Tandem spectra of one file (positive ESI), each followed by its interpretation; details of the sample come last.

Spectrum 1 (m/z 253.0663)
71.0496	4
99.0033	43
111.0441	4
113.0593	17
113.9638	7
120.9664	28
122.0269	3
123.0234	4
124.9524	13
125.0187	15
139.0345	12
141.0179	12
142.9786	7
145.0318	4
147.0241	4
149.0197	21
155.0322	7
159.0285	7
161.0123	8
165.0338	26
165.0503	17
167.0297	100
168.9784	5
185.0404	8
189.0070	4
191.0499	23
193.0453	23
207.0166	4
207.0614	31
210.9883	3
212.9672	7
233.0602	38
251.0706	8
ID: Losses from the precursor: HF to 233.0602, CH2O2 to 207.0614, C2H4O2 to 193.0453. No formula scored well. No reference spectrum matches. Observed at 25 s.

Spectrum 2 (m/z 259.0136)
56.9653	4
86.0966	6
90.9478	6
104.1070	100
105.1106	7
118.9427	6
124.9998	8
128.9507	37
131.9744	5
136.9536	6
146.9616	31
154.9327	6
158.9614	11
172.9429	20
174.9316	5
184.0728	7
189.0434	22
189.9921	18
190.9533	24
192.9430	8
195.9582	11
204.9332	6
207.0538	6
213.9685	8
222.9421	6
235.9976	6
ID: Reads as inorganic or metal-containing ion. Observed at 46 s.

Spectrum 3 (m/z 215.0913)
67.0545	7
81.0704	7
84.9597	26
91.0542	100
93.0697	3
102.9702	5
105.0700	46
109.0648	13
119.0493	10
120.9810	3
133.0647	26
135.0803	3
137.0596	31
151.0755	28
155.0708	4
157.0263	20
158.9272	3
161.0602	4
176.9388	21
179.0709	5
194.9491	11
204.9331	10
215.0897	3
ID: Losses from the precursor: CH2O2 + H2O to 151.0755. Fragments: 151.0755 C9H11O2+, 137.0596 C8H9O2+, 105.0700 C8H9+, 91.0542 C7H7+. C10H15O5+; most likely C10H14O5 as [M+H]+. No structure assigned. Observed at 138 s.
Candidates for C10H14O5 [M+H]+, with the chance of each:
- Decarestrictine B, CC1CC2OC2C(O)CC(=O)CC(=O)O1: 20%
- CC1C(O)CC2C(C(=O)O)=COC(O)C21: 4%
- none of these: 76%

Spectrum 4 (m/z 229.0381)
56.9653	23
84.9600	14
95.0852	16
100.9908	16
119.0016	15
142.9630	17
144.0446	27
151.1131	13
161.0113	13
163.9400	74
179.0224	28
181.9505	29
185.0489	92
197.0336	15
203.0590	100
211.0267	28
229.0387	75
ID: Losses from the precursor: H2O to 211.0267, CO2 to 185.0489. No formula scored well. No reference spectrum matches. Observed at 147 s.

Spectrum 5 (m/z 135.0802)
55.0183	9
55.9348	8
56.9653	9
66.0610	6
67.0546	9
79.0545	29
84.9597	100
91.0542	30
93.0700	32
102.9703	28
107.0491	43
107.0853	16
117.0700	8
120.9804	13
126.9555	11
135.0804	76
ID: Losses from the precursor: CO to 107.0853, C2H4 to 107.0491, C2H2O to 93.0700. Fragments: 107.0491 C7H7O+, 93.0700 C7H9+, 91.0542 C7H7+, 79.0545 C6H7+. Ion formula C9H11O+; adduct and structure open. Observed at 154 s.

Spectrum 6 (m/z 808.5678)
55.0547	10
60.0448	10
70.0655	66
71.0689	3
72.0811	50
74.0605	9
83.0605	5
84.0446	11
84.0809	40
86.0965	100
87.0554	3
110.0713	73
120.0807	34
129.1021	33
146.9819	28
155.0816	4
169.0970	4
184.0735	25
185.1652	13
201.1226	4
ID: By mass alone: 129.1021 C6H13N2O+, 120.0807 C8H10N+, 110.0713 C5H8N3+, 86.0965 C5H12N+, 84.0809 C5H10N+, 84.0446 C4H6NO+, 72.0811 C4H10N+, 70.0655 C4H8N+. Possible markers: 120.0807 (phenylalanine immonium), 110.0713 (histidine immonium), 84.0809 (lysine or pipecolate immonium). No formula scored well. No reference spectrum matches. Observed at 264 s.

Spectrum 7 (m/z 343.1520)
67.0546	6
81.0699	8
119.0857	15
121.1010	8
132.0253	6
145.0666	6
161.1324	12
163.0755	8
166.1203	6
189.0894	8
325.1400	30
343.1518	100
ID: Main product ions: 325.1400 C18H22NaO4+, 189.0894 C10H14NaO2+, 163.0755 C10H11O2+, 161.1324 C12H17+, 121.1010 C9H13+, 119.0857 C9H11+. C18H24NaO5+; most likely C18H24O5 as [M+Na]+. No structure assigned. Observed at 267 s.
Candidates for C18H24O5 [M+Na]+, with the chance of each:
- a Zearalenol, CC1CCCC(O)CCCC=Cc2cc(O)cc(O)c2C(=O)O1: 29%
- none of these: 71%

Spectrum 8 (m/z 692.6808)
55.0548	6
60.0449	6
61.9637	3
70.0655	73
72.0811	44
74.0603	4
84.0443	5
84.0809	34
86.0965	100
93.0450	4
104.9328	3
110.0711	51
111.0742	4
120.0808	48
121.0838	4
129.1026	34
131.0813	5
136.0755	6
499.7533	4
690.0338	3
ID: By mass alone: 129.1026 C6H13N2O+, 120.0808 C8H10N+, 110.0711 C5H8N3+, 86.0965 C5H12N+, 84.0809 C5H10N+, 72.0811 C4H10N+, 70.0655 C4H8N+, 60.0449 C2H6NO+. Possible markers: 120.0808 (phenylalanine immonium), 110.0711 (histidine immonium), 86.0965 (leucine or isoleucine immonium). Formula candidates: C47H86N3+ 0.15. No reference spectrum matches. Observed at 268 s.

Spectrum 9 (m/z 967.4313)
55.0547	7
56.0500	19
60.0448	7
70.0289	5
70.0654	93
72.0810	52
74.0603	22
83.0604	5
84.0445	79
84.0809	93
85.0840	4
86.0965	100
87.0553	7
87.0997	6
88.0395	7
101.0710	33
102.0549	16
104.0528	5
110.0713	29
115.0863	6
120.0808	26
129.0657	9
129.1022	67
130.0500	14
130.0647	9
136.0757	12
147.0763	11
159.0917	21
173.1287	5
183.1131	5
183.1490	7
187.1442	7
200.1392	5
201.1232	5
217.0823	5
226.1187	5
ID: By mass alone: 129.1022 C6H13N2O+, 110.0713 C5H8N3+, 101.0710 C4H9N2O+, 86.0965 C5H12N+, 84.0809 C5H10N+, 84.0445 C4H6NO+, 72.0810 C4H10N+, 70.0654 C4H8N+. Possible markers: 110.0713 (histidine immonium), 86.0965 (leucine or isoleucine immonium), 84.0809 (lysine or pipecolate immonium). No formula scored well. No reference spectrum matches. Observed at 313 s.

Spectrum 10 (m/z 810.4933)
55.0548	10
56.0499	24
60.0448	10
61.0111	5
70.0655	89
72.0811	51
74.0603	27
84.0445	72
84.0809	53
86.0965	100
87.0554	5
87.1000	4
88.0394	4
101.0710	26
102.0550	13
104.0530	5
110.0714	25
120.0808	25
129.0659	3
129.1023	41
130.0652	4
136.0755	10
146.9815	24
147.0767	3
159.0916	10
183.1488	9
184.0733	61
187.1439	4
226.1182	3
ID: By mass alone: 129.1023 C6H13N2O+, 101.0710 C4H9N2O+, 86.0965 C5H12N+, 84.0809 C5H10N+, 84.0445 C4H6NO+, 74.0603 C3H8NO+, 72.0811 C4H10N+, 70.0655 C4H8N+. Possible markers: 84.0809 (lysine or pipecolate immonium), 84.0445 (glutamate or glutamine fragment), 70.0655 (proline immonium). No formula scored well. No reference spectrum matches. Observed at 314 s.

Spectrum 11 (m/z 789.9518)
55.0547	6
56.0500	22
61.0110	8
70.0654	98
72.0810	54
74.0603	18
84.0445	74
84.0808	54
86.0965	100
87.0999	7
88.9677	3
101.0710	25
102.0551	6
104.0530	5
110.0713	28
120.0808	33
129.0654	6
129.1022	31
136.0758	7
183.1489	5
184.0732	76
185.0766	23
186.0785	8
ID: By mass alone: 129.1022 C6H13N2O+, 120.0808 C8H10N+, 110.0713 C5H8N3+, 86.0965 C5H12N+, 84.0808 C5H10N+, 84.0445 C4H6NO+, 72.0810 C4H10N+, 70.0654 C4H8N+. Possible markers: 120.0808 (phenylalanine immonium), 110.0713 (histidine immonium), 84.0808 (lysine or pipecolate immonium). No formula scored well. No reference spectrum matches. Observed at 317 s.

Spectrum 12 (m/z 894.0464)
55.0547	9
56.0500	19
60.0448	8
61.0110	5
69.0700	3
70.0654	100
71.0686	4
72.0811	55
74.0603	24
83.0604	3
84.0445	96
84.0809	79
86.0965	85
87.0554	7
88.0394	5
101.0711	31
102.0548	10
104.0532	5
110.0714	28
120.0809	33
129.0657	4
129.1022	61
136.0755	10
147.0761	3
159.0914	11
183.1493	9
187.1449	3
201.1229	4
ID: By mass alone: 129.1022 C6H13N2O+, 120.0809 C8H10N+, 101.0711 C4H9N2O+, 86.0965 C5H12N+, 84.0809 C5H10N+, 84.0445 C4H6NO+, 72.0811 C4H10N+, 70.0654 C4H8N+. Possible markers: 120.0809 (phenylalanine immonium), 86.0965 (leucine or isoleucine immonium), 84.0809 (lysine or pipecolate immonium). No formula scored well. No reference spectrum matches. Observed at 321 s.

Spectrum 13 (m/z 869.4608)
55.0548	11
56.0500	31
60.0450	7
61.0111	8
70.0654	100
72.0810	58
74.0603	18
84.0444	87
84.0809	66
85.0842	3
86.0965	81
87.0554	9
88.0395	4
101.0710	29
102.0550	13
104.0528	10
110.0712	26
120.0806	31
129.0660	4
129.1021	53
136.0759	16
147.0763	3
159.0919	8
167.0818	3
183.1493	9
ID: By mass alone: 129.1021 C6H13N2O+, 120.0806 C8H10N+, 86.0965 C5H12N+, 84.0809 C5H10N+, 84.0444 C4H6NO+, 72.0810 C4H10N+, 70.0654 C4H8N+, 56.0500 C3H6N+. Possible markers: 120.0806 (phenylalanine immonium), 86.0965 (leucine or isoleucine immonium), 84.0809 (lysine or pipecolate immonium). No formula scored well. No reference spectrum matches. Observed at 323 s.

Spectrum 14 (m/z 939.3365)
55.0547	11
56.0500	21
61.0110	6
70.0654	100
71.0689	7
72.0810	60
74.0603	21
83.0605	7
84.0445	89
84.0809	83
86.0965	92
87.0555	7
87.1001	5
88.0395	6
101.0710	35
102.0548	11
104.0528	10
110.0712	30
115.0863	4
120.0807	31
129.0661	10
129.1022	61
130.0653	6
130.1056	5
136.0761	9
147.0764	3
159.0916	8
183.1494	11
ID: By mass alone: 129.1022 C6H13N2O+, 120.0807 C8H10N+, 101.0710 C4H9N2O+, 86.0965 C5H12N+, 84.0809 C5H10N+, 84.0445 C4H6NO+, 72.0810 C4H10N+, 70.0654 C4H8N+. Possible markers: 120.0807 (phenylalanine immonium), 86.0965 (leucine or isoleucine immonium), 84.0809 (lysine or pipecolate immonium). No formula scored well. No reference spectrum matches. Observed at 335 s.

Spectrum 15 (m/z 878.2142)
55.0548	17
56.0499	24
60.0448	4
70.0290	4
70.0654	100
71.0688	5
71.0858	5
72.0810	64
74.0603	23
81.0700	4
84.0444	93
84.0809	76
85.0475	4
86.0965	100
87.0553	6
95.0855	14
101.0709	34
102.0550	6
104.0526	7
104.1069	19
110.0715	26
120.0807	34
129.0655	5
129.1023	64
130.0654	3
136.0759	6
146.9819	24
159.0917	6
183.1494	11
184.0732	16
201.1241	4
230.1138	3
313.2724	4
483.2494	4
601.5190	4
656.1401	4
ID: By mass alone: 129.1023 C6H13N2O+, 120.0807 C8H10N+, 101.0709 C4H9N2O+, 86.0965 C5H12N+, 84.0809 C5H10N+, 84.0444 C4H6NO+, 72.0810 C4H10N+, 70.0654 C4H8N+. Possible markers: 120.0807 (phenylalanine immonium), 84.0809 (lysine or pipecolate immonium), 84.0444 (glutamate or glutamine fragment). No formula scored well. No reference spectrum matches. Observed at 358 s.
